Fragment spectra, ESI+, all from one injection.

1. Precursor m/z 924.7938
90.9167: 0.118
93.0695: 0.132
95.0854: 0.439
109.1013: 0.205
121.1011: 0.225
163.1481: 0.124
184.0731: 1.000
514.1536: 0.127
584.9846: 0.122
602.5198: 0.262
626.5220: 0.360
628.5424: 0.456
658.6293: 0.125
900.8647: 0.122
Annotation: By mass alone: 163.1481 C12H19+, 121.1011 C9H13+, 109.1013 C8H13+, 95.0854 C7H11+, 93.0695 C7H9+. Formula: undetermined. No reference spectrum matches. Observed at 70.5 min.

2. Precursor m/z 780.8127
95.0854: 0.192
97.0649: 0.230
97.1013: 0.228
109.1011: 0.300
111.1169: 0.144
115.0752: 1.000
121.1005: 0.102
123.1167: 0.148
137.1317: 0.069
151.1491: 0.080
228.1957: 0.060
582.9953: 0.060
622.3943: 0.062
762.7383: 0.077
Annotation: By mass alone: 137.1317 C10H17+, 123.1167 C9H15+, 121.1005 C9H13+, 111.1169 C8H15+, 109.1011 C8H13+, 97.1013 C7H13+, 97.0649 C6H9O+, 95.0854 C7H11+. Formula: undetermined. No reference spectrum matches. Observed at 70.6 min.

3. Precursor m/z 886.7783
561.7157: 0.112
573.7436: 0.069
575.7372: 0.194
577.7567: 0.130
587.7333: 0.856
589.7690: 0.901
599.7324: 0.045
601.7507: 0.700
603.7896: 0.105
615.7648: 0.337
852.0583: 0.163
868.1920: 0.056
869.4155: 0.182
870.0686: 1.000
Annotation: Ion formula C56H104NO6+; adduct and structure open. This scan alone may not settle the call. Observed at 70.6 min.

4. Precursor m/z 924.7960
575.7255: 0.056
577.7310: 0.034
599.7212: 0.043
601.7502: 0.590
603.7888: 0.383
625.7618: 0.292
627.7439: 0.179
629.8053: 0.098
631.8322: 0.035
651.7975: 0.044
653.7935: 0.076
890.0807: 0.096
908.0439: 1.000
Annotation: Best ion formula, uncertain: C59H106NO6+. This scan alone may not settle the call. Some main peaks are unassigned, so the spectrum may be mixed. Observed at 70.7 min.

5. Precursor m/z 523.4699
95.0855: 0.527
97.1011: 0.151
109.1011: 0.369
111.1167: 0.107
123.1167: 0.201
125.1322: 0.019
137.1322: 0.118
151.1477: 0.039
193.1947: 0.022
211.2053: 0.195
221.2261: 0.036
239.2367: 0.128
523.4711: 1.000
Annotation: Best ion formula, uncertain: C33H63O4+. Observed at 70.8 min.
Peaks: 523.4711 = C33H63O4+ precursor | 239.2367 = C16H31O+ | 221.2261 = C16H29+ | 211.2053 = C14H27O+ | 193.1947 = C14H25+ | 151.1477 = C11H19+ | 137.1322 = C10H17+ | 123.1167 = C9H15+ | 111.1167 = C8H15+ | 109.1011 = C8H13+ | 97.1011 = C7H13+ | 95.0855 = C7H11+

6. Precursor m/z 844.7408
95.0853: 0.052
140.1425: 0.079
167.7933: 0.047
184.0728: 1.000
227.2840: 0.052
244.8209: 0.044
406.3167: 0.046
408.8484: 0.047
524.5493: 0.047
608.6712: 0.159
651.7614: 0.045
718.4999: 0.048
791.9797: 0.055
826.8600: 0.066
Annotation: By mass alone: 140.1425 C9H18N+, 95.0853 C7H11+. Formula: undetermined. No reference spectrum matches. Observed at 70.8 min.

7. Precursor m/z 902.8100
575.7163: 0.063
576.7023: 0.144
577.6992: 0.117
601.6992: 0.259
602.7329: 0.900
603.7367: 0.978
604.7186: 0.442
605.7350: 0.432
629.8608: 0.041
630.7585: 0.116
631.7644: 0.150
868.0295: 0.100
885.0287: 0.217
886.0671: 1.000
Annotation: Best ion formula, uncertain: C57H108NO6+. This scan alone may not settle the call. Observed at 70.9 min.

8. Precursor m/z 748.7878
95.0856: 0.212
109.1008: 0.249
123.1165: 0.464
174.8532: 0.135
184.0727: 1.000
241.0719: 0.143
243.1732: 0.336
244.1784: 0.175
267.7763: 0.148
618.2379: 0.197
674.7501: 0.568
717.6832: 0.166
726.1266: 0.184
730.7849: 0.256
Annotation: By mass alone: 123.1165 C9H15+, 109.1008 C8H13+, 95.0856 C7H11+. Formula: undetermined. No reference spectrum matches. Observed at 70.9 min.

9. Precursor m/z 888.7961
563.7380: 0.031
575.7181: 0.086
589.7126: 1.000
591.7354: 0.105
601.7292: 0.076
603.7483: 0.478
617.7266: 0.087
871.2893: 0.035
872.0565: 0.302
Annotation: Best ion formula, uncertain: C56H106NO6+. This scan alone may not settle the call. Observed at 71.1 min.

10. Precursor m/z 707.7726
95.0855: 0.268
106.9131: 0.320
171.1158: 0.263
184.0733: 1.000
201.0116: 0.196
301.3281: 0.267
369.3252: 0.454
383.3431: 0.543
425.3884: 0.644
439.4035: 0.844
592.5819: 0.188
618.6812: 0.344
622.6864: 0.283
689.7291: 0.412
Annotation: By mass alone: 95.0855 C7H11+. Formula: undetermined. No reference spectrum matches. Observed at 71.1 min.

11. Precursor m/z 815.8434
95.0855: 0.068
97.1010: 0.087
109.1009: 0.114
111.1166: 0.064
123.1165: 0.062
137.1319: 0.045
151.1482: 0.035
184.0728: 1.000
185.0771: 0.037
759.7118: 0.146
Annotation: By mass alone: 123.1165 C9H15+, 111.1166 C8H15+, 109.1009 C8H13+, 97.1010 C7H13+, 95.0855 C7H11+. Formula: undetermined. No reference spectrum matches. Observed at 71.2 min.

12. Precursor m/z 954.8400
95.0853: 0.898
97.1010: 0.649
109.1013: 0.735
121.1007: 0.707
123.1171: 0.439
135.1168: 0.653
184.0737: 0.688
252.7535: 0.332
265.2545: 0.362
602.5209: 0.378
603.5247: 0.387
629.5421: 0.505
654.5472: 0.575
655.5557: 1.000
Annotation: By mass alone: 135.1168 C10H15+, 123.1171 C9H15+, 121.1007 C9H13+, 109.1013 C8H13+, 97.1010 C7H13+, 95.0853 C7H11+. Formula: undetermined. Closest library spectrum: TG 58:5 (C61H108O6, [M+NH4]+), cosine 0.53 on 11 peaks; too weak to name it. Observed at 71.3 min.

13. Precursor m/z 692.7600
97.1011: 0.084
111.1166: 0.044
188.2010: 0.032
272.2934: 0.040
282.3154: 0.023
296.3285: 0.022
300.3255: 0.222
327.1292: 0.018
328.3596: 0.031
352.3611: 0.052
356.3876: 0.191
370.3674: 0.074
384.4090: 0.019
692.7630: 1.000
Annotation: Reads as inorganic or metal-containing ion. This scan alone may not settle the call. Confidence 0.78. Observed at 71.3 min.

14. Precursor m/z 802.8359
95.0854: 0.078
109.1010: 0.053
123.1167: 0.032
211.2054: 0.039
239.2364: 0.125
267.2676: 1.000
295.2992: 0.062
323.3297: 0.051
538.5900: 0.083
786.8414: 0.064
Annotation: Best ion formula, uncertain: C54H108NO2+. Confidence 0.59. Observed at 71.3 min.
Peaks: 538.5900 = C36H76NO+ | 323.3297 = C22H43O+ | 295.2992 = C20H39O+ | 267.2676 = C18H35O+ | 239.2364 = C16H31O+ | 109.1010 = C8H13+ | 95.0854 = C7H11+

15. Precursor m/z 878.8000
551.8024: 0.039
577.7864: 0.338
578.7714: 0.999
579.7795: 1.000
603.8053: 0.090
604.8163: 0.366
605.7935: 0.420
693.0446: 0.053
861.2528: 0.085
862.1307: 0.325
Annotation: Best ion formula, uncertain: C55H106NO6+. What was isolated is the M+2 isotope of that ion. Observed at 71.4 min.

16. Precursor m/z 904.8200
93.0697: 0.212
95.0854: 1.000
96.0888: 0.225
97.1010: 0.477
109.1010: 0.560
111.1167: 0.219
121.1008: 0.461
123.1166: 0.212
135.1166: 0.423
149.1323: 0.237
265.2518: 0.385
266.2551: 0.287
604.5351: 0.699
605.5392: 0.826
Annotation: Best ion formula, uncertain: C57H108NO6+. What was isolated is the M+2 isotope of that ion. Confidence 0.82. Observed at 71.4 min.

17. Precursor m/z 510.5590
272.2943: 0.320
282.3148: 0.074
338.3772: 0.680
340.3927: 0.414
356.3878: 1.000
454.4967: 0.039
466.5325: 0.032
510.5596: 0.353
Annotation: C34H72NO+; most likely C34H72NO as [M]+. No structure assigned. Confidence 0.76. Observed at 71.5 min.
Peaks: 510.5596 = C34H72NO+ precursor | 356.3878 = C23H50NO+ | 340.3927 = C23H50N+ | 338.3772 = C23H48N+ | 282.3148 = C19H40N+ | 272.2943 = C17H38NO+
Ranked candidates for C34H72NO [M]+: CCCCCCCCCCCCCCCCC[N+](CCO)(CCCC)CCCCCCCCCCC (in silico): 0.14 | something else: 0.86

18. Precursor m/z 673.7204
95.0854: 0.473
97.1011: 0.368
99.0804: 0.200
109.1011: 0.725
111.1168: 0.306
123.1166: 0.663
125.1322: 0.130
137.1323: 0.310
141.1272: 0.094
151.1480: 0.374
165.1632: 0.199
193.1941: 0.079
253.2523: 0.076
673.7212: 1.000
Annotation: Tentative formulas, best first: C47H93O+ 0.57. The first would be C47H92O as [M+H]+. Under C47H93O+: fragments: 253.2523 C17H33O+, 193.1941 C14H25+, 165.1632 C12H21+, 151.1480 C11H19+, 141.1272 C9H17O+, 137.1323 C10H17+, 125.1322 C9H17+, 123.1166 C9H15+, 111.1168 C8H15+, 109.1011 C8H13+, 99.0804 C6H11O+, 97.1011 C7H13+, 95.0854 C7H11+. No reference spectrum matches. Observed at 71.6 min.

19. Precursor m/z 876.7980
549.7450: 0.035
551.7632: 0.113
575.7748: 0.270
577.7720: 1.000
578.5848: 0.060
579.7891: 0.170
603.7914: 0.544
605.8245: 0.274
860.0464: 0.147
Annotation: Best ion formula, uncertain: C55H106NO6+. Observed at 71.7 min.

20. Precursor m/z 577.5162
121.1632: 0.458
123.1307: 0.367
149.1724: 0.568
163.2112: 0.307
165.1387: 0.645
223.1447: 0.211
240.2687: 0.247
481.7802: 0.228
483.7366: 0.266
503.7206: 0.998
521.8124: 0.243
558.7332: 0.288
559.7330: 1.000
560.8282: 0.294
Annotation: Ion formula C37H69O4+; adduct and structure open. This scan alone may not settle the call. Observed at 71.7 min.

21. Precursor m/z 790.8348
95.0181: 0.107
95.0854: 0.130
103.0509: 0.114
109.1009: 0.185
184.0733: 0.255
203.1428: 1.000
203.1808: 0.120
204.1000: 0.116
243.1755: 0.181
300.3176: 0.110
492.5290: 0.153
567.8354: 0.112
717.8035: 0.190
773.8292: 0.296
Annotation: Best ion formula, uncertain: C53H108NO2+. Observed at 71.7 min.

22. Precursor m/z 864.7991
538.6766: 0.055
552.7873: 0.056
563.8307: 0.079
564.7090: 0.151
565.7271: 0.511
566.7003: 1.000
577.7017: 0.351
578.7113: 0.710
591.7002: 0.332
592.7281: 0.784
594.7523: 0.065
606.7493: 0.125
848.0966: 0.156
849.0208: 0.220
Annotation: Best ion formula, uncertain: C54H106NO6+. Observed at 71.7 min.

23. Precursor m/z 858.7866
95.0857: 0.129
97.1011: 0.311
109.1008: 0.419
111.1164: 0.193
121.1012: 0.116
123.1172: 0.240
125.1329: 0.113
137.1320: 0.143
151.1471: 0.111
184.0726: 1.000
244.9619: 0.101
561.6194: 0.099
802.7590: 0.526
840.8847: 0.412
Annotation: By mass alone: 151.1471 C11H19+, 137.1320 C10H17+, 125.1329 C9H17+, 123.1172 C9H15+, 121.1012 C9H13+, 111.1164 C8H15+, 109.1008 C8H13+, 97.1011 C7H13+, 95.0857 C7H11+. Formula: undetermined. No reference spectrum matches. Observed at 71.7 min.

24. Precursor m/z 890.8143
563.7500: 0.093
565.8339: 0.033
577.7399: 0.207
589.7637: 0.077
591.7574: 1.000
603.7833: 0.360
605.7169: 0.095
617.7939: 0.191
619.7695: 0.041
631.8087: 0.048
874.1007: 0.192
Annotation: Ion formula C56H108NO6+; adduct and structure open. This scan alone may not settle the call. Observed at 71.8 min.

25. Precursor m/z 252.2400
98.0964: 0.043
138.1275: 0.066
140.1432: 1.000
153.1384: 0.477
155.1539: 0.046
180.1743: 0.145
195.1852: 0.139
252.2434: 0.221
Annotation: Formula: undetermined. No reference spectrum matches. Observed at 71.8 min.

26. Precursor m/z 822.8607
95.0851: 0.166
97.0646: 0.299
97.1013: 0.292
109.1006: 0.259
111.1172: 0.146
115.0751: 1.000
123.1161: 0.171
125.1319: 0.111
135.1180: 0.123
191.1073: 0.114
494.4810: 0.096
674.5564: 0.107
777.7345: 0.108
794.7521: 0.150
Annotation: By mass alone: 125.1319 C9H17+, 123.1161 C9H15+, 111.1172 C8H15+, 109.1006 C8H13+, 97.1013 C7H13+, 95.0851 C7H11+. Formula: undetermined. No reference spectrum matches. Observed at 71.8 min.

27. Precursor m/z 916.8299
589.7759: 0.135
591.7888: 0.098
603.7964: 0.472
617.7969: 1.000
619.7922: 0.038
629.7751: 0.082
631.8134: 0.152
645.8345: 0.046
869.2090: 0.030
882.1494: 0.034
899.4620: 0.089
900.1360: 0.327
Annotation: Best ion formula, uncertain: C58H110NO6+. Observed at 71.8 min.

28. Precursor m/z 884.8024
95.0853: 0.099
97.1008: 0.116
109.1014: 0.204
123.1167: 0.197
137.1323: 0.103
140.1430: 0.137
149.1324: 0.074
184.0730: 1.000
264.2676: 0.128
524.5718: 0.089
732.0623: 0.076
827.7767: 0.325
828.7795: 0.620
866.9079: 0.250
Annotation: By mass alone: 149.1324 C11H17+, 140.1430 C9H18N+, 137.1323 C10H17+, 123.1167 C9H15+, 109.1014 C8H13+, 97.1008 C7H13+, 95.0853 C7H11+. Formula: undetermined. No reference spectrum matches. Observed at 71.8 min.

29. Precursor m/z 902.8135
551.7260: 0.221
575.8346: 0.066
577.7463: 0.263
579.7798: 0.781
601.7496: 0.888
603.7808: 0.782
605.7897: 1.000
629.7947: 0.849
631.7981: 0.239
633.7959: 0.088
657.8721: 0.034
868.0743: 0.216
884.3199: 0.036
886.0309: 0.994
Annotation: Best ion formula, uncertain: C57H108NO6+. Observed at 71.9 min.

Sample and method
Sample origin: Homo sapiens
Instrument: LTQ Orbitrap Velos
Treatment: icMERS-CoV infection
Method: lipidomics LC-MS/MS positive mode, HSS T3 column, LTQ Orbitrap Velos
Time: 48 h
Material: primary human airway epithelial cells
Dataset: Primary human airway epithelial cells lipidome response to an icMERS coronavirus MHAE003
